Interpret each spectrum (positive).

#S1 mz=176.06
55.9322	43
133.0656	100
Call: Likely inorganic or metal-containing ion. This scan alone may not settle the call. (p = 0.78). Eluted at 9.6 min.

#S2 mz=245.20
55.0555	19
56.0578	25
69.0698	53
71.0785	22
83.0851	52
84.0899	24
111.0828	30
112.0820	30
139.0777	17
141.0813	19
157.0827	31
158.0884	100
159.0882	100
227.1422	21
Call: Likely inorganic or metal-containing ion. This scan alone may not settle the call. (p = 0.78). Eluted at 9.6 min.

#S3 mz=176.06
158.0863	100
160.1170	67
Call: Likely inorganic or metal-containing ion. This scan alone may not settle the call. (p = 0.78). Eluted at 9.6 min.

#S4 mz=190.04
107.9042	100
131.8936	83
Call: Likely inorganic or metal-containing ion. This scan alone may not settle the call. (p = 0.78). Eluted at 9.6 min.

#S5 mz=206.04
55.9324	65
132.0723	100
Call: Likely inorganic or metal-containing ion. This scan alone may not settle the call. (p = 0.78). Eluted at 9.6 min.

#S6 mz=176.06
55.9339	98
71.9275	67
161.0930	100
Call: Likely inorganic or metal-containing ion. This scan alone may not settle the call. (p = 0.78). Eluted at 9.7 min.

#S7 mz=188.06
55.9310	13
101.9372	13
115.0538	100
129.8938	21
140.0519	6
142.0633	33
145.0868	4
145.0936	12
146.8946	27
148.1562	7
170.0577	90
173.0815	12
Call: Likely inorganic or metal-containing ion. This scan alone may not settle the call. (p = 0.78). Eluted at 9.7 min.

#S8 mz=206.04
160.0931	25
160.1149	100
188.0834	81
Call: Likely inorganic or metal-containing ion. This scan alone may not settle the call. (p = 0.78). Eluted at 9.7 min.

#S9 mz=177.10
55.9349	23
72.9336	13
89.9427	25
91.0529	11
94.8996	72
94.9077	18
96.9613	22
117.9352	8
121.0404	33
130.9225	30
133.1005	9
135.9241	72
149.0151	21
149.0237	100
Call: Likely inorganic or metal-containing ion. This scan alone may not settle the call. (p = 0.78). Eluted at 9.7 min.

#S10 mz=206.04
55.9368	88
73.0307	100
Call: Likely inorganic or metal-containing ion. This scan alone may not settle the call. (p = 0.78). Eluted at 9.7 min.

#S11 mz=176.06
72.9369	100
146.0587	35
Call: Likely inorganic or metal-containing ion. This scan alone may not settle the call. (p = 0.78). Eluted at 9.8 min.

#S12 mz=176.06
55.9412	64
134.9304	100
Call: Likely inorganic or metal-containing ion. This scan alone may not settle the call. (p = 0.78). Eluted at 9.8 min.

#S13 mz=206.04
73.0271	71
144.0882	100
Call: Likely inorganic or metal-containing ion. This scan alone may not settle the call. (p = 0.78). Eluted at 9.8 min.

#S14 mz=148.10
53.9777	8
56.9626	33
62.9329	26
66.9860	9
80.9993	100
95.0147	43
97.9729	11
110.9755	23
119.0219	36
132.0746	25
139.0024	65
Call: Likely inorganic or metal-containing ion. This scan alone may not settle the call. (p = 0.78). Eluted at 9.8 min.

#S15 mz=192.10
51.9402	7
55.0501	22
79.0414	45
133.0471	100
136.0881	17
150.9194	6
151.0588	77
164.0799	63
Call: Likely inorganic or metal-containing ion. This scan alone may not settle the call. (p = 0.78). Eluted at 9.8 min.

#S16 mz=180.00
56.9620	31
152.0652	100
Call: Likely inorganic or metal-containing ion. This scan alone may not settle the call. (p = 0.78). Eluted at 9.8 min.

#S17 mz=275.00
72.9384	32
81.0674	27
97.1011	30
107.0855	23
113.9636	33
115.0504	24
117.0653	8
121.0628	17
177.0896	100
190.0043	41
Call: No confident formula. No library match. Eluted at 9.9 min.

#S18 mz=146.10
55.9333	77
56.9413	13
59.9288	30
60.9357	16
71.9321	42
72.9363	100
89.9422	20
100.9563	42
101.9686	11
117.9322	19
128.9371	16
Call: Likely inorganic or metal-containing ion. (p = 0.80). Eluted at 9.9 min.

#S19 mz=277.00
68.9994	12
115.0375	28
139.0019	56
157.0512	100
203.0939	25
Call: Likely inorganic or metal-containing ion. This scan alone may not settle the call. (p = 0.78). Eluted at 10.0 min.

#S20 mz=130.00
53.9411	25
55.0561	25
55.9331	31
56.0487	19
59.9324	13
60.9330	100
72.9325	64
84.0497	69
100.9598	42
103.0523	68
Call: Likely inorganic or metal-containing ion. (p = 0.80). Eluted at 10.0 min.

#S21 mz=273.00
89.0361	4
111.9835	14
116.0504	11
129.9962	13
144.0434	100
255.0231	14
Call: Likely inorganic or metal-containing ion. This scan alone may not settle the call. (p = 0.78). Eluted at 10.0 min.

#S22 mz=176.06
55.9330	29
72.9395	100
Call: Likely inorganic or metal-containing ion. This scan alone may not settle the call. (p = 0.78). Eluted at 10.0 min.

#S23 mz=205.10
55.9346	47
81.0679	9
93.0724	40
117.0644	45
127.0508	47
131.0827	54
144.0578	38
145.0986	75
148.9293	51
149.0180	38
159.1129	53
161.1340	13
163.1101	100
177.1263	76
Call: Likely inorganic or metal-containing ion. This scan alone may not settle the call. (p = 0.78). Eluted at 10.0 min.

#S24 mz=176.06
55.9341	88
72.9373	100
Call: Likely inorganic or metal-containing ion. This scan alone may not settle the call. (p = 0.78). Eluted at 10.1 min.

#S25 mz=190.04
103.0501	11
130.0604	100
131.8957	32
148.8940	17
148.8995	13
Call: Likely inorganic or metal-containing ion. This scan alone may not settle the call. (p = 0.78). Eluted at 10.1 min.

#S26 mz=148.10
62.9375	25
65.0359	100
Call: Likely inorganic or metal-containing ion. This scan alone may not settle the call. (p = 0.78). Eluted at 10.1 min.

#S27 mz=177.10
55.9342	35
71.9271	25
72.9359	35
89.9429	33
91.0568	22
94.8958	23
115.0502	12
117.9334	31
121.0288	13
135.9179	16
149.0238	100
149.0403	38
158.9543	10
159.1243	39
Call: Likely inorganic or metal-containing ion. This scan alone may not settle the call. (p = 0.78). Eluted at 10.1 min.

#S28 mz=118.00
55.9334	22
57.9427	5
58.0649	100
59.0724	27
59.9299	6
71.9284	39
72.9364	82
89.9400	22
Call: Likely inorganic or metal-containing ion. (p = 0.80). Eluted at 10.1 min.

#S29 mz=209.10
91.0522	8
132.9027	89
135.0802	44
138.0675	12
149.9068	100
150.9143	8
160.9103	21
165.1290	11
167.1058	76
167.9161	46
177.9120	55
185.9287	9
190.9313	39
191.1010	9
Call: Likely inorganic or metal-containing ion. This scan alone may not settle the call. (p = 0.78). Eluted at 10.1 min.

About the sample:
Organism: Mus musculus
Acquired on: ABI Sciex 5600 TripleTOF
Run details: treatment: none (chow diet); material: serum; genotype: Ahr heterozygous (Ahr+/-); chromatography: Reversed phase; ACQUITY UPLC BEH C18 (100 x 2.1mm,1.7um)
Data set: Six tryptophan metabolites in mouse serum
